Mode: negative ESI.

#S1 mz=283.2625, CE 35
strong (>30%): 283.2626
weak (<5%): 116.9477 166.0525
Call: Ion formula C18H35O2-; adduct and structure open. This scan alone may not settle the call. Retention 27.5 min.

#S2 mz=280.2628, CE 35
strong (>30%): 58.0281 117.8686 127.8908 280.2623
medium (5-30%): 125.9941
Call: Tentative composition C18H34NO-. Some main peaks are unassigned, so the spectrum may be mixed. Retention 27.8 min.

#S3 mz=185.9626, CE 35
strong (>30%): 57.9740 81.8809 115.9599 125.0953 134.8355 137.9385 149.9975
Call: Reads as inorganic or metal-containing ion. Retention 27.9 min.

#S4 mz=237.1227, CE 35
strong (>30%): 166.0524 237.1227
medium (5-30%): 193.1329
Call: Tentative composition C12H17N2O3-. This scan alone may not settle the call. Retention 27.5 min.

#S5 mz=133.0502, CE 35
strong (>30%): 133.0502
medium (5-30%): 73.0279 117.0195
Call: Tentative composition C5H9O4-. This scan alone may not settle the call. Retention 27.8 min.

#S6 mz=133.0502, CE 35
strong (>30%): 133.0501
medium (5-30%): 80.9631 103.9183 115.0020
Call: Tentative composition C5H9O4-. Retention 27.4 min.

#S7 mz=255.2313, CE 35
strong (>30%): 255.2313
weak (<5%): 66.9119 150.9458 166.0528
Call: Tentative composition C16H31O2-. Retention 27.8 min.

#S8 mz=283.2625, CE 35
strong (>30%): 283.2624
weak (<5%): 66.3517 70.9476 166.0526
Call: Ion formula C18H35O2-; adduct and structure open. This scan alone may not settle the call. Retention 27.9 min.

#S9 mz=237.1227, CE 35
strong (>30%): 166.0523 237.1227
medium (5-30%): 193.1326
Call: Tentative composition C12H17N2O3-. This scan alone may not settle the call. Retention 27.9 min.

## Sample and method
Organism: Mus musculus
Instrument: Thermo Q Exactive Orbitrap
Run details: health: normal pregnancy (euglycemic); time: embryonic day 12; treatment: 13C-glucose infusion of dam for 3 hours; genotype: wild type dam; material: fetal brain; chromatography: HILIC; SeQuant ZIC-HILIC (150 x 2.1mm,5um)
Project: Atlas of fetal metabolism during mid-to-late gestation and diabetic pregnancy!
